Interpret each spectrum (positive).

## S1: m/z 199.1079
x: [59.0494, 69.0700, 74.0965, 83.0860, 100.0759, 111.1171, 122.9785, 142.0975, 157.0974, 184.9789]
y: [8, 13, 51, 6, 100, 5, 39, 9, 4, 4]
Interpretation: Ion formula probably C9H15N2O3+. This spectrum alone may not be enough to confirm it. Retention time: 335 s.

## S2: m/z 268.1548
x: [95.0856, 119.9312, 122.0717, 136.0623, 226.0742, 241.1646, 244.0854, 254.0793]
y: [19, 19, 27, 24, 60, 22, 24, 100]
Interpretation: By mass alone: 136.0623 C5H6N5+, 122.0717 C6H8N3+, 95.0856 C7H11+. Possible markers: 136.0623 (protonated adenine). No confident formula. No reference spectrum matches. Retention time: 364 s.

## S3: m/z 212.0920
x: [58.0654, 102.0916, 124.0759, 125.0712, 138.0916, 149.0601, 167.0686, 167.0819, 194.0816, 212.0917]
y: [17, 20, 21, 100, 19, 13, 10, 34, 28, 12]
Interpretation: Mass differences fit H2O to 194.0816, C2H2O3 to 138.0916. By mass alone: 167.0819 C8H11N2O2+, 138.0916 C8H12NO+, 124.0759 C7H10NO+, 102.0916 C5H12NO+, 58.0654 C3H8N+. No confident formula. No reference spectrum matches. Retention time: 403 s.

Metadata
MS platform: Q Exactive
Preparation in this study: Wastewater effluent samples, LC-HRMS/MS on Q Exactive, positive ionisation mode.
Material: wastewater effluent
Method: positive mode LC-MS/MS Q Exactive
Title: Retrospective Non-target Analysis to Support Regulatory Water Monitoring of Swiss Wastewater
Keywords: wastewater, wastewater effluent
MassIVE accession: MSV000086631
